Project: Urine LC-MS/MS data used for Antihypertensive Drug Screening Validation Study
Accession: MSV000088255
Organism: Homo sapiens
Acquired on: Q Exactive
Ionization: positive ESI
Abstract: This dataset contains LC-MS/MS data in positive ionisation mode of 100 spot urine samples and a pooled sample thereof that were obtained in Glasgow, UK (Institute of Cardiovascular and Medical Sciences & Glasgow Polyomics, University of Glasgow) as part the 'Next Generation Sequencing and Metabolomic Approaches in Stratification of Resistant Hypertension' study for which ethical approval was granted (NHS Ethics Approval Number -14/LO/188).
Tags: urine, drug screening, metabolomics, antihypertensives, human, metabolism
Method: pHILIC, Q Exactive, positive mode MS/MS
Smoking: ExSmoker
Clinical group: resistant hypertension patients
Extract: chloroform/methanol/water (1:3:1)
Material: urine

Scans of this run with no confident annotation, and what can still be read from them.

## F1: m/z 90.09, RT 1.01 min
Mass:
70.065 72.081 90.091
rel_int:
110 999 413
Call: Low-mass fragments fit 72.081 C4H10N+. No confident formula. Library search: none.

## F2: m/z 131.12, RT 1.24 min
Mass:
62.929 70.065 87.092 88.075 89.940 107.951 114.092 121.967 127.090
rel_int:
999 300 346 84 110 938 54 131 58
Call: Low-mass fragments fit 87.092 C4H11N2+. No confident formula. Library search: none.

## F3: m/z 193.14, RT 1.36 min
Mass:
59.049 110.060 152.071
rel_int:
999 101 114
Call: No confident formula. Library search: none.

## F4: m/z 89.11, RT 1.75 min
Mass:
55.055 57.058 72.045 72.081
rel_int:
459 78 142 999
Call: No confident formula. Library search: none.

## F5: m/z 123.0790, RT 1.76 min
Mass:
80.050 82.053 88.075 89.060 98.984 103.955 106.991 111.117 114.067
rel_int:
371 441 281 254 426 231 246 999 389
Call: Low-mass fragments fit 80.050 C5H6N+. No confident formula. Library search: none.

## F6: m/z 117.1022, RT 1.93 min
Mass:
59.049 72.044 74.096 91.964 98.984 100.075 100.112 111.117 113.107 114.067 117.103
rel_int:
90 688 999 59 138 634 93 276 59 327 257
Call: Low-mass fragments fit 74.096 C4H12N+, 72.044 C3H6NO+, 59.049 C3H7O+. No confident formula. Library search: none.

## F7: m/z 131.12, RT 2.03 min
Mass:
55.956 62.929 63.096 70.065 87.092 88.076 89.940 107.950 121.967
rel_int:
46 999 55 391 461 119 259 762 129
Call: Low-mass fragments fit 88.076 C4H10NO+, 87.092 C4H11N2+, 70.065 C4H8N+. Commonly read as 70.065 (proline immonium), though other structures fit. No confident formula. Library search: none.

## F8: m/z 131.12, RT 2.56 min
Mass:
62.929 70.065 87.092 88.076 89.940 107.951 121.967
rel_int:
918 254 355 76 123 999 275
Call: Low-mass fragments fit 88.076 C4H10NO+, 87.092 C4H11N2+. No confident formula. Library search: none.

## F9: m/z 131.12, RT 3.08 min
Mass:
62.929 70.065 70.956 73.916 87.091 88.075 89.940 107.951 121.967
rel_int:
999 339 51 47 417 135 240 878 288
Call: No confident formula. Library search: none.

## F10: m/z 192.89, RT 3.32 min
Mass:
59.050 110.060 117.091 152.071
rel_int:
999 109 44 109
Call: No confident formula. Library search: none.

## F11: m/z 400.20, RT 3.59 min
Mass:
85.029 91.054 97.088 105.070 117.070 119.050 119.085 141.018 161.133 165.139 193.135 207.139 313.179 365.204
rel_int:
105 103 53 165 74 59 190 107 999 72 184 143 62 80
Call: Low-mass fragments fit 119.085 C9H11+, 105.070 C8H9+, 85.029 C4H5O2+. No confident formula. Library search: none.

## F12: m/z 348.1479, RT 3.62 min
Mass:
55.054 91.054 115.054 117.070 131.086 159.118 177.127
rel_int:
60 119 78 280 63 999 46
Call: Low-mass fragments fit 117.070 C9H9+, 115.054 C9H7+, 91.054 C7H7+. No confident formula. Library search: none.

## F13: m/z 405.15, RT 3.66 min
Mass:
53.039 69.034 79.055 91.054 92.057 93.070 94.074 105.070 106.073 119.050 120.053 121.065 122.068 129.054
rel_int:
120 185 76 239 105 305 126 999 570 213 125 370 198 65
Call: Low-mass fragments fit 121.065 C8H9O+, 105.070 C8H9+, 93.070 C7H9+. No confident formula. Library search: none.

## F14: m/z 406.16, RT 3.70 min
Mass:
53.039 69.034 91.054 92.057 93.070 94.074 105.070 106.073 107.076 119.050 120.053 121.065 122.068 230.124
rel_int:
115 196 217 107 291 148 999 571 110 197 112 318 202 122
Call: Low-mass fragments fit 121.065 C8H9O+, 105.070 C8H9+, 93.070 C7H9+. No confident formula. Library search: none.

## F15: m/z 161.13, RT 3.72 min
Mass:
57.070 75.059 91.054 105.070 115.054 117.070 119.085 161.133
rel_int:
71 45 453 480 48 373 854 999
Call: Low-mass fragments fit 57.070 C4H9+. No confident formula. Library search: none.

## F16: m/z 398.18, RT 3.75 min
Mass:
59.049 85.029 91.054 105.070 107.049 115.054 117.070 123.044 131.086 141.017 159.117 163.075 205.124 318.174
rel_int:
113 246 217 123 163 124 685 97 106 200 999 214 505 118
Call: Low-mass fragments fit 159.117 C12H15+, 117.070 C9H9+, 85.029 C4H5O2+. No confident formula. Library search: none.

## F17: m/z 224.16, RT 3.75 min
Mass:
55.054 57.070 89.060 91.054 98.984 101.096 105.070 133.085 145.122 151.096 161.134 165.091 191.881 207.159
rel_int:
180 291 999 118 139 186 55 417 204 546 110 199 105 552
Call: Low-mass fragments fit 133.085 C6H13O3+, 89.060 C4H9O2+, 57.070 C4H9+. Commonly read as 133.085 (polyethylene glycol unit), 89.060 (polyethylene glycol unit), though other structures fit. No confident formula. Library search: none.

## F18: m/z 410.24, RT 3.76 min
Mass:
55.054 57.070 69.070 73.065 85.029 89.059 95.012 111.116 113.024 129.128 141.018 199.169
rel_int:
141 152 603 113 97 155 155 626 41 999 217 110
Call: Low-mass fragments fit 141.018 C6H5O4+, 129.128 C8H17O+, 69.070 C5H9+. No confident formula. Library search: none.

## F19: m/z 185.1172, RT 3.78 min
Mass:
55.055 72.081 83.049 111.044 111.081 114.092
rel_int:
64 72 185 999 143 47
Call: Low-mass fragments fit 111.081 C7H11O+, 111.044 C6H7O2+, 83.049 C5H7O+. No confident formula. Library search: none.

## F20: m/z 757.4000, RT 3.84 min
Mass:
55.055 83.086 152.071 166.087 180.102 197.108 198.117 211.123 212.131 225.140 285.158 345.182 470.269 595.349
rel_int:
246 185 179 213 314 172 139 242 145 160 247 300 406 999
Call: Low-mass fragments fit 152.071 C8H10NO2+, 83.086 C6H11+. No confident formula. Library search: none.

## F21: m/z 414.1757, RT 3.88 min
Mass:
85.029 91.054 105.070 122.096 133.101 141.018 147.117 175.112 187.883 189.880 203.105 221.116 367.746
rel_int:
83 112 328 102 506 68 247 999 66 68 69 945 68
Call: Low-mass fragments fit 147.117 C11H15+, 91.054 C7H7+, 85.029 C4H5O2+. No confident formula. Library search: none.

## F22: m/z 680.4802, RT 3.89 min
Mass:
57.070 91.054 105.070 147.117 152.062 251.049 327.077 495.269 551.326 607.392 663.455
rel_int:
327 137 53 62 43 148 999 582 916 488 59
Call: Low-mass fragments fit 105.070 C8H9+, 91.054 C7H7+, 57.070 C4H9+. No confident formula. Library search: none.

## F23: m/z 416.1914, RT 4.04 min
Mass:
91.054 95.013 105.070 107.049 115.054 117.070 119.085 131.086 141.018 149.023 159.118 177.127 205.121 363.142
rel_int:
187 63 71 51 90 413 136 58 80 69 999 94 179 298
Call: Low-mass fragments fit 119.085 C9H11+, 117.070 C9H9+, 91.054 C7H7+. Commonly read as 91.054 (benzyl or tropylium), though other structures fit. No confident formula. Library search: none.

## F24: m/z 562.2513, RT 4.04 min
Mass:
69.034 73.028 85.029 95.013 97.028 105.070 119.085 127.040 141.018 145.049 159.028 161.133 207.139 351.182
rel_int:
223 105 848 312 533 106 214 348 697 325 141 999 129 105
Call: Low-mass fragments fit 97.028 C5H5O2+, 95.013 C5H3O2+, 85.029 C4H5O2+. No confident formula. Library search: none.

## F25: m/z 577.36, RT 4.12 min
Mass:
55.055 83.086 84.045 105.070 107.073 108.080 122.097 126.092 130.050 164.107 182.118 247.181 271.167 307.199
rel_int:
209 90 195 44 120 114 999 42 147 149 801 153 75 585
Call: Low-mass fragments fit 164.107 C10H14NO+, 130.050 C5H8NO3+, 84.045 C4H6NO+. Commonly read as 84.045 (glutamate or glutamine fragment), though other structures fit. No confident formula. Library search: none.

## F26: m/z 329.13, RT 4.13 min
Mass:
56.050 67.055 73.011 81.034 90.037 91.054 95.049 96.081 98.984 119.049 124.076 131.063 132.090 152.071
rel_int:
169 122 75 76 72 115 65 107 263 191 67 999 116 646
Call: Low-mass fragments fit 119.049 C8H7O+, 67.055 C5H7+, 56.050 C3H6N+. No confident formula. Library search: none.

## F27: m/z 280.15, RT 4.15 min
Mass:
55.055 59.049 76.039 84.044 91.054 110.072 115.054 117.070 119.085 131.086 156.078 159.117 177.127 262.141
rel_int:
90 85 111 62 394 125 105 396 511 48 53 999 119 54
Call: Low-mass fragments fit 159.117 C12H15+, 110.072 C5H8N3+, 76.039 C2H6NO2+. No confident formula. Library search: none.

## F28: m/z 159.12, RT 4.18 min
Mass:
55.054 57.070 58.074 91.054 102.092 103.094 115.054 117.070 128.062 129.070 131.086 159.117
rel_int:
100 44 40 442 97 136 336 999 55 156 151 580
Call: Low-mass fragments fit 55.054 C4H7+. No confident formula. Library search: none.

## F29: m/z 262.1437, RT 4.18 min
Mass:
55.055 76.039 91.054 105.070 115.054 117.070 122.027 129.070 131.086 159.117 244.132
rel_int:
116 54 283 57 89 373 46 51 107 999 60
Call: Low-mass fragments fit 131.086 C10H11+, 117.070 C9H9+, 91.054 C7H7+. Commonly read as 91.054 (benzyl or tropylium), though other structures fit. No confident formula. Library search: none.
